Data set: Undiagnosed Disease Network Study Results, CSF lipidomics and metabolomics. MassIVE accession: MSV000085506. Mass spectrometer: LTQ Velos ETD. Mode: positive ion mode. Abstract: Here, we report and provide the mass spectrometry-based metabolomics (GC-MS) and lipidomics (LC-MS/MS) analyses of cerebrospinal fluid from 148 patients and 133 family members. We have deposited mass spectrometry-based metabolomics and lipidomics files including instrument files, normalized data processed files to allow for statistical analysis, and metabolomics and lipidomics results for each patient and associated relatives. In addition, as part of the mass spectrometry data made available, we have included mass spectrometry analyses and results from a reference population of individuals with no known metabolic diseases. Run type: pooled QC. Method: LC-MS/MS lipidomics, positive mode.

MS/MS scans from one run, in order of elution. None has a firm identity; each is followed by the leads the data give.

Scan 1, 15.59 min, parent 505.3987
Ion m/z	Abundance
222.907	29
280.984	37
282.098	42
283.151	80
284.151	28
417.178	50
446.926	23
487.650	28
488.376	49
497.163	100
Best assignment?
Tentative composition C30H53N2O4+. This scan alone may not settle the call. Much of the strong signal is not assigned to this ion.

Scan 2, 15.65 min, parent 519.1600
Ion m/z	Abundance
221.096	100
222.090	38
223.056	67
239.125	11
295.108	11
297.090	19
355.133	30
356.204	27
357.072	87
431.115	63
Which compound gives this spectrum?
Likely siloxane background ion. This scan alone may not settle the call.

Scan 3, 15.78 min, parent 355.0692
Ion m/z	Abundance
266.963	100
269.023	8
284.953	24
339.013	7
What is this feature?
Likely siloxane background ion. This scan alone may not settle the call.

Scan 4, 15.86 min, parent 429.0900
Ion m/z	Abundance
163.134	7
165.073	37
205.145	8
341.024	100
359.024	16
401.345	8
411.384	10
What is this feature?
Likely siloxane background ion. This scan alone may not settle the call.

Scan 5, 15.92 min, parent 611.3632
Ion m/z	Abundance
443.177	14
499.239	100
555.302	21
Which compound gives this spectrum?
Tentative composition C40H52O3P+. Class: Benzene and substituted derivatives.
Peak formulas, by exact mass: 443.177 C28H28O3P+; 499.239 C32H36O3P+; 555.302 C36H44O3P+ (C4H8 lost)
Candidates for C40H51O3P [M+H]+, with the chance of each: CC(C)(C)c1ccc(OP(Oc2ccc(-c3ccccc3)cc2)Oc2ccc(C(C)(C)C)cc2C(C)(C)C)c(C(C)(C)C)c1 (in silico) 10%; other 90%

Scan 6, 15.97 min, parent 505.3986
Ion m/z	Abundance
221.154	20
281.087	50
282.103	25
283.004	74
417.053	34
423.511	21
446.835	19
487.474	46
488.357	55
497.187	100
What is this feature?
Tentative composition C30H53N2O4+. This scan alone may not settle the call. Much of the strong signal is not assigned to this ion.

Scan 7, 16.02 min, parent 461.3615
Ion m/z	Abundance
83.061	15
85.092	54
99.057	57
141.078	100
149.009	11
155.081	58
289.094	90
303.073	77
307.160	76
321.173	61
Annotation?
Composition C29H49O4+; not identified further. This scan alone may not settle the call. Much of the strong signal is not assigned to this ion.

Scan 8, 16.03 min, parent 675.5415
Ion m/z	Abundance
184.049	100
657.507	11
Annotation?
Tentative composition C37H76N2O6P+. This scan alone may not settle the call.

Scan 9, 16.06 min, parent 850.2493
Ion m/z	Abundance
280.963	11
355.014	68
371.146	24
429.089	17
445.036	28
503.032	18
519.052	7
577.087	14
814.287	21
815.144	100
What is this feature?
Likely siloxane background ion. This scan alone may not settle the call.

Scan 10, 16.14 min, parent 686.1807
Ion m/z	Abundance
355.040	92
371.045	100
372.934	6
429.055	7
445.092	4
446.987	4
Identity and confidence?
Likely siloxane background ion. This scan alone may not settle the call.

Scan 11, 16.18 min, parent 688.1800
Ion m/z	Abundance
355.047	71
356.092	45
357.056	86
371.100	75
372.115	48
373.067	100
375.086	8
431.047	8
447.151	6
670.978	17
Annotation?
Likely siloxane background ion. This scan alone may not settle the call.

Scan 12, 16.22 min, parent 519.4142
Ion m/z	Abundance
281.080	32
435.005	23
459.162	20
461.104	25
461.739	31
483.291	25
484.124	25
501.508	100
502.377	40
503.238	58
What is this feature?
Tentative composition C31H55N2O4+. This scan alone may not settle the call. Much of the strong signal is not assigned to this ion.

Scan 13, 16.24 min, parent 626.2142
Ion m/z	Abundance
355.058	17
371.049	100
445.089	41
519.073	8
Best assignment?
Likely siloxane background ion. This scan alone may not settle the call.

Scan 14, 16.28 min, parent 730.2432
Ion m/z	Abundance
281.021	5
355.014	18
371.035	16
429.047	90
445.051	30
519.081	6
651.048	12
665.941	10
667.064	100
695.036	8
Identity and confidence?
Likely siloxane background ion. This scan alone may not settle the call.

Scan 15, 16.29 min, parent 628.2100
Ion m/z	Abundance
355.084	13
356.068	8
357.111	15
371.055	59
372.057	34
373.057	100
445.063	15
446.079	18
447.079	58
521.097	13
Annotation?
Likely siloxane background ion. This scan alone may not settle the call.
